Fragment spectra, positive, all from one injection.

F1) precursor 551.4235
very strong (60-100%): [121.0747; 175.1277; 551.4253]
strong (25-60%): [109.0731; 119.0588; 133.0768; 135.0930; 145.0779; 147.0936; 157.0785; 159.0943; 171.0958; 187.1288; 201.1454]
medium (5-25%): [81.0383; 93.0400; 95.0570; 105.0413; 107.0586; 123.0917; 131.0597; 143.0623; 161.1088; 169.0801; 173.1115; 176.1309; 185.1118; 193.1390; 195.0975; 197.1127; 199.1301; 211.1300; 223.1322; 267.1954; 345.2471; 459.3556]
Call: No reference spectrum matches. Formula: undetermined. Small ions: 131.0597 C8H7N2+, 123.0917 C7H11N2+. Retention 490 s.

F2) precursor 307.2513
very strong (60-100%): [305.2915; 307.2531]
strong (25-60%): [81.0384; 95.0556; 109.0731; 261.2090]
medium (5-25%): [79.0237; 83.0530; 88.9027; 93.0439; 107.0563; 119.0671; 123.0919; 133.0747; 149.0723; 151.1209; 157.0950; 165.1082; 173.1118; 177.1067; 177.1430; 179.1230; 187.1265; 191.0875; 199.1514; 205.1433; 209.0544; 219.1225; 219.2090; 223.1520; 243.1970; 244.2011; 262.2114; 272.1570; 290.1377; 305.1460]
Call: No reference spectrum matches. Formula: undetermined. Precursor loses C2H6O to 261.2090. Small ions: 123.0919 C7H11N2+, 93.0439 C5H5N2+. Retention 473 s.

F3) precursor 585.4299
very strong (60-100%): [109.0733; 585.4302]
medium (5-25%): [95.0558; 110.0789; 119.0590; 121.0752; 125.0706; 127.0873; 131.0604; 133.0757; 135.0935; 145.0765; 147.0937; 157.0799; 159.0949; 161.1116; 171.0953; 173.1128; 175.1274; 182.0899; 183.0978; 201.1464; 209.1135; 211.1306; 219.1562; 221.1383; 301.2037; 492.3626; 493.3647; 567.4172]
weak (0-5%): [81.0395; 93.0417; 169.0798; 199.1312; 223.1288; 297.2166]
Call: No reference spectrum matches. Formula: undetermined. Precursor loses H2O to 567.4172. Small ions: 145.0765 C9H9N2+, 133.0757 C8H9N2+, 131.0604 C8H7N2+, 127.0873 C6H11N2O+, 121.0752 C7H9N2+. Retention 462 s.

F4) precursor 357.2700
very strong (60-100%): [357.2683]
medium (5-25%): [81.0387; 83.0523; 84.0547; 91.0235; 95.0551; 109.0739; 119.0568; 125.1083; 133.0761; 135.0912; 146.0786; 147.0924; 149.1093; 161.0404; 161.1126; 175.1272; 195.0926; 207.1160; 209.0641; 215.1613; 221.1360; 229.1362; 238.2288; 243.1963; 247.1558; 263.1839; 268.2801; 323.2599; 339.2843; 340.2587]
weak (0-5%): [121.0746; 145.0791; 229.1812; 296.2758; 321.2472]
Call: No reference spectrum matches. Formula: undetermined. Precursor loses 2 H2O to 321.2472. Small ions: 135.0912 C8H11N2+, 133.0761 C8H9N2+, 84.0547 C3H6N3+. Retention 472 s.

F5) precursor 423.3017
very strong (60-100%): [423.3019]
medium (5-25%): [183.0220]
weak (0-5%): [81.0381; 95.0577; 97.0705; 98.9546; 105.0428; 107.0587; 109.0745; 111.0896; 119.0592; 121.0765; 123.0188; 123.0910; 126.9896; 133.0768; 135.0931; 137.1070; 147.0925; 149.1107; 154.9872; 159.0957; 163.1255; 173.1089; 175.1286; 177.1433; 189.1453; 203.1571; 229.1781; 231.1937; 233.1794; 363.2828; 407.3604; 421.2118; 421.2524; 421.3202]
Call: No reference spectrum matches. Formula: undetermined. Small ions: 137.1070 C8H13N2+, 123.0910 C7H11N2+, 123.0188 C5H3N2O2+, 121.0765 C7H9N2+. Retention 467 s.

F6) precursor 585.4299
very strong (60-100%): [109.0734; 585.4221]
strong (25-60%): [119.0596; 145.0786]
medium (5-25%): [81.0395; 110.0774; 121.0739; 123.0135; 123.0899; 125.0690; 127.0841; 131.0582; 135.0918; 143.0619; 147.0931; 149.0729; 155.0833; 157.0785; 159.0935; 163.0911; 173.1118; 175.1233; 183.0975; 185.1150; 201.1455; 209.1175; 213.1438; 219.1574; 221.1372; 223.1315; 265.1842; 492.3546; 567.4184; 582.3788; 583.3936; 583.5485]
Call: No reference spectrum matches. Formula: undetermined. Precursor loses H2O to 567.4184. Small ions: 135.0918 C8H11N2+, 119.0596 C7H7N2+. Retention 462 s.

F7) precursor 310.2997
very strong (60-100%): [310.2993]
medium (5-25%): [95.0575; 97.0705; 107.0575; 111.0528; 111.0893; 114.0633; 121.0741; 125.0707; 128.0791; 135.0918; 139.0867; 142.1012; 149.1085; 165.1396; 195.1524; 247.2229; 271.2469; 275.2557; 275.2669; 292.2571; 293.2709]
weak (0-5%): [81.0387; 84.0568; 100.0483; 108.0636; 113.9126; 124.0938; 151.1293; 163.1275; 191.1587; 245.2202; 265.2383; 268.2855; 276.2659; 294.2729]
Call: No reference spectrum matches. Formula: undetermined. Precursor loses NH3 to 293.2709. Retention 462 s.

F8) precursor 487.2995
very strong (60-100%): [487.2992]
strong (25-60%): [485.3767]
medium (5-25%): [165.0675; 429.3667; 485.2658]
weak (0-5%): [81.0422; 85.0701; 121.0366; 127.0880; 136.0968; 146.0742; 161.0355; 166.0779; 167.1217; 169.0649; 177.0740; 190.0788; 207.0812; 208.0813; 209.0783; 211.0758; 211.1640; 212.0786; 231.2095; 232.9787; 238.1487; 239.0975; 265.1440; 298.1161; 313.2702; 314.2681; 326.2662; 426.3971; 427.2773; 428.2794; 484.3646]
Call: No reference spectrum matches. Formula: undetermined. Precursor loses C2H4O2 to 427.2773. Small ions: 136.0968 C5H14NO3+. Retention 466 s.

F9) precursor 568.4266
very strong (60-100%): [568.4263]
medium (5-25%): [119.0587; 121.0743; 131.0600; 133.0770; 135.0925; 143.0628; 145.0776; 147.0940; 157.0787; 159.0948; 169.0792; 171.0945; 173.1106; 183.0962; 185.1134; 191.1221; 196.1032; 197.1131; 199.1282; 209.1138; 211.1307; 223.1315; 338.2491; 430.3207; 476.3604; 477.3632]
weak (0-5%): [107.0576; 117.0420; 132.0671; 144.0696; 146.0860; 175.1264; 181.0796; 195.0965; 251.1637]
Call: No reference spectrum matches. Formula: undetermined. Small ions: 131.0600 C8H7N2+. Retention 490 s.

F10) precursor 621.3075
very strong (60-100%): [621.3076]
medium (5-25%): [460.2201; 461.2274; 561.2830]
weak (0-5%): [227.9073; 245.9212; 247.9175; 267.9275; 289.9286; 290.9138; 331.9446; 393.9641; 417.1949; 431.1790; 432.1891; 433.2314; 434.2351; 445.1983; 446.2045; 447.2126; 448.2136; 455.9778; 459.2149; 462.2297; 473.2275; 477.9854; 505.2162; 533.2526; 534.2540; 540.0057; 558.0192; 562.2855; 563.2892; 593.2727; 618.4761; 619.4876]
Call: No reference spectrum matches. Formula: undetermined. Precursor loses C2H4 to 593.2727, C2H4O2 to 561.2830. Retention 489 s.

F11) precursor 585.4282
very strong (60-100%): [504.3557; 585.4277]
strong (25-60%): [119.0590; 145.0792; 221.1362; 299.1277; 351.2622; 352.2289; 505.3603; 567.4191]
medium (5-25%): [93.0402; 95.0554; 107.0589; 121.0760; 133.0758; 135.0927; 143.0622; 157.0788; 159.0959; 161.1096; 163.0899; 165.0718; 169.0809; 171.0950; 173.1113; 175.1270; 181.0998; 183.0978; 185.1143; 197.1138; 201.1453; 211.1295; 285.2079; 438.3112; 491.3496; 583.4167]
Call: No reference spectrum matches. Formula: undetermined. Small ions: 133.0758 C8H9N2+, 121.0760 C7H9N2+. Retention 476 s.

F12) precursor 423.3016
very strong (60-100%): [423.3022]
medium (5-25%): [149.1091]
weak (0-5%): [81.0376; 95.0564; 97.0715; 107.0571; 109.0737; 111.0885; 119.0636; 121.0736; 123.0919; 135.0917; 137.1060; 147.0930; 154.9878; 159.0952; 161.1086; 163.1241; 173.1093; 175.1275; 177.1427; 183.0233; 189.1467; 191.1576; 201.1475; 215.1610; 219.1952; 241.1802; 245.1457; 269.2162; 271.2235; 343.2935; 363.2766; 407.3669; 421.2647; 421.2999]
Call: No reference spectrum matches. Formula: undetermined. Small ions: 135.0917 C8H11N2+, 123.0919 C7H11N2+. Retention 469 s.

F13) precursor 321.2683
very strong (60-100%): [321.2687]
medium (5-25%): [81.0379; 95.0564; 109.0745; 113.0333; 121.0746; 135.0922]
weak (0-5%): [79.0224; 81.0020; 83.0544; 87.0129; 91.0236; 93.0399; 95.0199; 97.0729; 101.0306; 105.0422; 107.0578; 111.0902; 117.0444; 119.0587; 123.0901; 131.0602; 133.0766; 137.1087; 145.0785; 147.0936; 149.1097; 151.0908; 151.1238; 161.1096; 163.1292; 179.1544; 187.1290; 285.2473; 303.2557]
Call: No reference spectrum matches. Formula: undetermined. Precursor loses H2O to 303.2557. Small ions: 117.0444 C7H5N2+. Retention 483 s.

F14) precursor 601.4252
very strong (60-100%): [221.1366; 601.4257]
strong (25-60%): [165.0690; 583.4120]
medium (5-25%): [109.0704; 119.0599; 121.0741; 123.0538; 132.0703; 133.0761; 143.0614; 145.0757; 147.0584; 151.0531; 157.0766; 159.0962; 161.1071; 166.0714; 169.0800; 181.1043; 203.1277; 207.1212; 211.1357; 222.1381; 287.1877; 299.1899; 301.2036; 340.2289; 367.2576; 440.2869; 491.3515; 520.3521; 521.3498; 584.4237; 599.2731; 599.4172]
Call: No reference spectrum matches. Formula: undetermined. Precursor loses H2O to 583.4120. Small ions: 161.1071 C10H13N2+, 145.0757 C9H9N2+, 133.0761 C8H9N2+, 119.0599 C7H7N2+. Retention 458 s.

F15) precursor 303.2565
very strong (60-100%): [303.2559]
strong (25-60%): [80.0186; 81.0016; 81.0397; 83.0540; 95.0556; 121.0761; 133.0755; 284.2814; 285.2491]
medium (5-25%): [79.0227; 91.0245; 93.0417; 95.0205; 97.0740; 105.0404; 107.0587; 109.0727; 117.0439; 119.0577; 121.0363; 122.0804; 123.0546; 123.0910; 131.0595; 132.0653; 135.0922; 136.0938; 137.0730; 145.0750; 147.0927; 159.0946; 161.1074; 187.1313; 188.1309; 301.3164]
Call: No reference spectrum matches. Formula: undetermined. Retention 488 s.

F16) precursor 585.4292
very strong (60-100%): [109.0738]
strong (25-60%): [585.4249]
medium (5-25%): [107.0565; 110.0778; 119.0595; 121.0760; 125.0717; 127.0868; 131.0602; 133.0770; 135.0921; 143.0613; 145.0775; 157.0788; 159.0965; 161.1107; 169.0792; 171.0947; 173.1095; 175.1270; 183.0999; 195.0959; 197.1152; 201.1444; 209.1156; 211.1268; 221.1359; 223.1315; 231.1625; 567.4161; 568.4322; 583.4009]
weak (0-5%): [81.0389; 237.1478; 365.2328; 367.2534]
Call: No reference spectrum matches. Formula: undetermined. Precursor loses H2O to 567.4161. Small ions: 135.0921 C8H11N2+, 131.0602 C8H7N2+, 127.0868 C6H11N2O+, 125.0717 C6H9N2O+, 121.0760 C7H9N2+, 119.0595 C7H7N2+. Retention 461 s.

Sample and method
Organism or sample type: Homo sapiens
Acquired on: maXis
Treatment: storage in 100% ethanol
Material: feces on swab
Study: 20200205 FecalKit LCMS Evaluation
Repository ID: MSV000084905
